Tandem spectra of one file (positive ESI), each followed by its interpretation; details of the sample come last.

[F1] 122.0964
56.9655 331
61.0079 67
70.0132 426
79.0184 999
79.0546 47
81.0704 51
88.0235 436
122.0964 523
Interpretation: Ion formula C8H12N+; adduct and structure open. A better scan would help confirm this. Some main peaks are unassigned, so the spectrum may be mixed. tR 8.0 min.

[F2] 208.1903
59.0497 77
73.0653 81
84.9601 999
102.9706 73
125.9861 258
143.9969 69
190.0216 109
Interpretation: Ion formula probably C10H26NO3+. A better scan would help confirm this. Some main peaks are unassigned, so the spectrum may be mixed. tR 8.0 min.

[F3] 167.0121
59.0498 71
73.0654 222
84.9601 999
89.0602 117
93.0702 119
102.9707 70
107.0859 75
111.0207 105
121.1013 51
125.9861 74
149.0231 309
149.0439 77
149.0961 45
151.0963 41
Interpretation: Likely inorganic or metal-containing ion. A better scan would help confirm this. tR 8.1 min.

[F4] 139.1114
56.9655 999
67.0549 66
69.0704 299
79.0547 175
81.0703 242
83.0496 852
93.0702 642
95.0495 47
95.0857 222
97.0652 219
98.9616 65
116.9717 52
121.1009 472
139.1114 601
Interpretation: Ion formula C9H15O+; adduct and structure open. tR 8.1 min.
Annotated peaks: 67.0549 C5H7+ (loss of C4H8O); 69.0704 C5H9+ (loss of C4H6O); 79.0547 C6H7+ (loss of C3H8O); 81.0703 C6H9+ (loss of C3H6O); 83.0496 C5H7O+ (loss of C4H8); 93.0702 C7H9+ (loss of C2H6O); 95.0495 C6H7O+ (loss of C3H8); 95.0857 C7H11+ (loss of C2H4O); 97.0652 C6H9O+ (loss of C3H6); 121.1009 C9H13+ (loss of H2O); 139.1114 C9H15O+ precursor

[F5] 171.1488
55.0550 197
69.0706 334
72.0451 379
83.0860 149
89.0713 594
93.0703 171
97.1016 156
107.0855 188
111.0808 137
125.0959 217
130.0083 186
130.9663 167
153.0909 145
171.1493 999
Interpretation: Likely formula C9H18N2O ([M+H]+, ion C9H19N2O+). A better scan would help confirm this. tR 8.1 min.
Annotated peaks: 55.0550 C4H7+; 69.0706 C5H9+; 72.0451 C3H6NO+ (loss of C6H13N); 83.0860 C6H11+ (loss of C3H8N2O); 89.0713 C3H9N2O+ (loss of C6H10); 93.0703 C7H9+ (loss of C2H10N2O); 97.1016 C7H13+ (loss of C2H6N2O); 107.0855 C8H11+ (loss of CH8N2O); 111.0808 C7H11O+ (loss of C2H8N2); 125.0959 C8H13O+ (loss of CH6N2); 171.1493 C9H19N2O+ precursor

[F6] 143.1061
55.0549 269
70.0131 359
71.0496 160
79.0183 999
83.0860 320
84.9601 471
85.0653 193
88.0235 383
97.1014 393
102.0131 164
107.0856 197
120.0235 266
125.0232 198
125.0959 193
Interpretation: Likely formula C8H14O2 ([M+H]+, ion C8H15O2+). Some main peaks are unassigned, so the spectrum may be mixed. tR 8.1 min.

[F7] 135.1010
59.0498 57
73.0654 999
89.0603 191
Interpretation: Likely 2-(2-Ethoxyethoxy)ethanol, CCOCCOCCO (C6H14O3, [M+H]+). Class: Organooxygen compounds. tR 8.1 min.
Annotated peaks: 59.0498 C3H7O+ (loss of C3H8O2); 73.0654 C4H9O+ (loss of C2H6O2); 89.0603 C4H9O2+ (loss of C2H6O)
Candidates for C6H14O3 [M+H]+, with the chance of each: 0.80 2-(2-Ethoxyethoxy)ethanol, CCOCCOCCO; 0.20 none of these

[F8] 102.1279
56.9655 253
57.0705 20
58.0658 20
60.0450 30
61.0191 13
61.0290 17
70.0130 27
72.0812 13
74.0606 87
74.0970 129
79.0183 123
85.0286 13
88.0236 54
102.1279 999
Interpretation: Ion formula probably C6H16N+. tR 8.1 min.

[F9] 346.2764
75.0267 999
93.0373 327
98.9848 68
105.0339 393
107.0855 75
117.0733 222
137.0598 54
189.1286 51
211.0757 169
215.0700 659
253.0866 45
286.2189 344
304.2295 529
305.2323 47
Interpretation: Ion formula probably C19H40NO2S+. A better scan would help confirm this. tR 8.2 min.
Annotated peaks: 75.0267 C3H7S+; 93.0373 C3H9OS+; 107.0855 C8H11+; 117.0733 C6H13S+; 286.2189 C16H32NOS+ (loss of C3H8O); 304.2295 C16H34NO2S+ (loss of C3H6)

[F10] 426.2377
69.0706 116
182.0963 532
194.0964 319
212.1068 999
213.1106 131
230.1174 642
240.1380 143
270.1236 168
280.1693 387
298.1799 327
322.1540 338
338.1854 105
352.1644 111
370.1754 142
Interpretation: Likely formula C24H31N3O4 ([M+H]+, ion C24H32N3O4+). tR 8.2 min.
Annotated peaks: 69.0706 C5H9+; 182.0963 C13H12N+; 194.0964 C14H12N+; 212.1068 C14H14NO+; 230.1174 C14H16NO2+; 240.1380 C16H18NO+; 270.1236 C15H16N3O2+; 280.1693 C19H22NO+; 298.1799 C19H24NO2+; 322.1540 C19H20N3O2+; 338.1854 C20H24N3O2+ (loss of C4H8O2); 352.1644 C20H22N3O3+ (loss of C4H10O); 370.1754 C20H24N3O4+ (loss of C4H8)

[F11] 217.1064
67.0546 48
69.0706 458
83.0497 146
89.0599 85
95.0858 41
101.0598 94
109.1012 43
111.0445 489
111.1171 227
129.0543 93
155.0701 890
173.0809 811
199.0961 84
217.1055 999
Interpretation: Tentative formulas, best first: C10H17O5+ (93% of fragment height). If C10H17O5+: assigned ions: 199.0961 C10H15O4+, 173.0809 C8H13O4+, 155.0701 C8H11O3+, 129.0543 C6H9O3+, 111.1171 C8H15+, 111.0445 C6H7O2+, 109.1012 C8H13+, 101.0598 C5H9O2+, 95.0858 C7H11+, 89.0599 C4H9O2+, 83.0497 C5H7O+, 69.0706 C5H9+, 67.0546 C5H7+. tR 8.2 min.

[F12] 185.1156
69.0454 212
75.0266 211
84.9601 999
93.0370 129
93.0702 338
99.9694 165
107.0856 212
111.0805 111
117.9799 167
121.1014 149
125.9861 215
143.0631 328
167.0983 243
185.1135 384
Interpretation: Ion formula C10H17O3+; adduct and structure open. A better scan would help confirm this. Some main peaks are unassigned, so the spectrum may be mixed. tR 8.2 min.

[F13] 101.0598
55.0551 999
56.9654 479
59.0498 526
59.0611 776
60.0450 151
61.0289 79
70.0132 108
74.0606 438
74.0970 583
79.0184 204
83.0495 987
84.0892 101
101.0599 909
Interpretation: Likely 5-valerolactone, O=C1CCCCO1 or a close isomer (C5H8O2, [M+H]+). tR 8.2 min.

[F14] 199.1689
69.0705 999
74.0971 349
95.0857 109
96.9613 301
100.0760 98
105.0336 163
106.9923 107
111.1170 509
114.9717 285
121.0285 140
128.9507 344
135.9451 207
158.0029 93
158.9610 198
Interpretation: Ion formula C12H23O2+; adduct and structure open. A better scan would help confirm this. tR 8.2 min.

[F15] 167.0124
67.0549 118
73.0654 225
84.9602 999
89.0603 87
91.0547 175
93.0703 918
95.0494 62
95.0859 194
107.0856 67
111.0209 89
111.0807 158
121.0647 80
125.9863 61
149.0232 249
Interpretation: Likely inorganic or metal-containing ion. A better scan would help confirm this. tR 8.2 min.

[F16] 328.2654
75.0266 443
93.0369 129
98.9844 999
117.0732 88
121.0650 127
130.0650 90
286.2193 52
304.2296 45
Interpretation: Ion formula probably C19H38NOS+. Another ion of the same compound would help confirm this. Some main peaks are unassigned, so the spectrum may be mixed. tR 8.3 min.

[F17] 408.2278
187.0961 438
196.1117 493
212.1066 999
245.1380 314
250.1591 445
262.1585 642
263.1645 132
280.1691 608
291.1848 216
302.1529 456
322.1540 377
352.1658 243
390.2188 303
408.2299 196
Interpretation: Ion formula probably C24H30N3O3+. tR 8.3 min.
Annotated peaks: 196.1117 C14H14N+; 212.1066 C14H14NO+; 250.1591 C18H20N+; 262.1585 C19H20N+; 280.1691 C19H22NO+; 291.1848 C20H23N2+; 302.1529 C21H20NO+; 322.1540 C19H20N3O2+ (loss of C5H10O); 352.1658 C20H22N3O3+ (loss of C4H8); 390.2188 C24H28N3O2+ (loss of H2O); 408.2299 C24H30N3O3+ precursor
Candidates for C24H29N3O3 [M+H]+, with the chance of each: 0.21 Talathermophilin D, C=CC(C)(C)c1[nH]c2c3c(ccc2c1CC1NC(=O)C(C)NC1=O)OC(C)(C)C=C3; 0.06 variecolorin C, C=CC(C)(C)c1[nH]c2ccc(CC(O)C(=C)C)cc2c1C=C1NC(=O)C(C)NC1=O; 0.03 C=CC(C)(C)c1[nH]c2ccc(CC3OC3(C)C)cc2c1C=C1NC(=O)C(C)NC1=O; 0.70 none of these

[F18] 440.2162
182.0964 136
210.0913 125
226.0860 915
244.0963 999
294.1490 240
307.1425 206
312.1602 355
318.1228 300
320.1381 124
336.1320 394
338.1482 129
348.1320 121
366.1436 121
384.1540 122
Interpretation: Ion formula probably C24H30N3O5+. tR 8.3 min.
Annotated peaks: 182.0964 C13H12N+; 210.0913 C14H12NO+; 226.0860 C14H12NO2+; 244.0963 C14H14NO3+; 294.1490 C19H20NO2+; 307.1425 C16H21NO5+•; 312.1602 C19H22NO3+; 318.1228 C16H18N2O5+•; 320.1381 C19H18N3O2+; 366.1436 C20H20N3O4+ (loss of C4H10O); 384.1540 C20H22N3O5+ (loss of C4H8)

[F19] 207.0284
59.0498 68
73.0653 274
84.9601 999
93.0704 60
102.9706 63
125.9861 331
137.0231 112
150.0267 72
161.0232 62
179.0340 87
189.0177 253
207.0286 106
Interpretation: Ion formula C10H7O5+; adduct and structure open. Another ion of the same compound would help confirm this. Some main peaks are unassigned, so the spectrum may be mixed. tR 8.3 min.

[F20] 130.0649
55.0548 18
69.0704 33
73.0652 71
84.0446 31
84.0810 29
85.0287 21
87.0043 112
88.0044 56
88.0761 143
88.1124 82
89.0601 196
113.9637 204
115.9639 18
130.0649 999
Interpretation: Fragments with one fitting formula: 69.0704 C5H9+, 55.0548 C4H7+. tR 8.3 min.

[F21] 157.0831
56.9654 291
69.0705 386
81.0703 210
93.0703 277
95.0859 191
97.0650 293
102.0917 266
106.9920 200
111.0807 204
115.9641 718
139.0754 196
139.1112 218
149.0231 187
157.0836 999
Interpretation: Ion formula C6H14NaO3+; adduct and structure open. Another ion of the same compound would help confirm this. Some main peaks are unassigned, so the spectrum may be mixed. tR 8.3 min.

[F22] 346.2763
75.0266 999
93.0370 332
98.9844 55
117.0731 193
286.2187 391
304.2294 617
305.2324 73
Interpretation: Ion formula probably C19H40NO2S+. A better scan would help confirm this. tR 8.3 min.
Annotated peaks: 75.0266 C3H7S+; 93.0370 C3H9OS+; 117.0731 C6H13S+; 286.2187 C16H32NOS+ (loss of C3H8O); 304.2294 C16H34NO2S+ (loss of C3H6)

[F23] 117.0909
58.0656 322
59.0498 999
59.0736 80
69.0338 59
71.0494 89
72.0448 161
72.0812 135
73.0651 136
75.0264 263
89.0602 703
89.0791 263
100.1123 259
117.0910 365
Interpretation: Ion formula probably C6H13O2+. tR 8.4 min.
Annotated peaks: 59.0498 C3H7O+ (loss of C3H6O); 69.0338 C4H5O+ (loss of C2H8O); 71.0494 C4H7O+ (loss of C2H6O); 73.0651 C4H9O+ (loss of C2H4O); 89.0602 C4H9O2+ (loss of C2H4); 117.0910 C6H13O2+ precursor

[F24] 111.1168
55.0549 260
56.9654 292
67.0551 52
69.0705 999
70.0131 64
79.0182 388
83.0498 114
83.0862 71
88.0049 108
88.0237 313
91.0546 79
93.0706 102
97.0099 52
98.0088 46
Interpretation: Ion formula C8H15+; adduct and structure open. A better scan would help confirm this. tR 8.4 min.

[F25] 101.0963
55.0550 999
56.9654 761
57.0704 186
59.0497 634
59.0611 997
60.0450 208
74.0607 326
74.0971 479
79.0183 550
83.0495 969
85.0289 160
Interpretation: Ion formula probably C6H13O+. A better scan would help confirm this. Some main peaks are unassigned, so the spectrum may be mixed. tR 8.4 min.

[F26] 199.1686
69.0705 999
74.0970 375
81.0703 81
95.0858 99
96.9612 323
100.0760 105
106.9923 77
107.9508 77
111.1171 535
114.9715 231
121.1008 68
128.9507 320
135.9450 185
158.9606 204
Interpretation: Likely formula C12H22O2 ([M+H]+, ion C12H23O2+). tR 8.4 min.

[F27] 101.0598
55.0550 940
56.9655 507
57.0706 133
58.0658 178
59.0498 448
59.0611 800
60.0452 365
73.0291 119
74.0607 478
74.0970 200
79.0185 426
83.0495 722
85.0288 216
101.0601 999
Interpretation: Likely 5-valerolactone, O=C1CCCCO1 or a close isomer (C5H8O2, [M+H]+). tR 8.4 min.

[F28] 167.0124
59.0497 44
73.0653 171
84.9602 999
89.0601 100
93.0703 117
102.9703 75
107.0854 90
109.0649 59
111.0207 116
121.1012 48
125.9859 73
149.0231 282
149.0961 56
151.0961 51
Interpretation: No annotation. tR 8.4 min.

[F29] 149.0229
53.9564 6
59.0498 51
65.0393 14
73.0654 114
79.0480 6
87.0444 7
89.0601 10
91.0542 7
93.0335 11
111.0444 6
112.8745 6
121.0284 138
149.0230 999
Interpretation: Ion formula C8H5O3+; adduct and structure open. tR 8.4 min.

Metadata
Listed for the study as a whole: Bacteria, Fungi
Mass spectrometer: Q Exactive Plus
Setting: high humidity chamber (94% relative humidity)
Material: building material coupon swab
Data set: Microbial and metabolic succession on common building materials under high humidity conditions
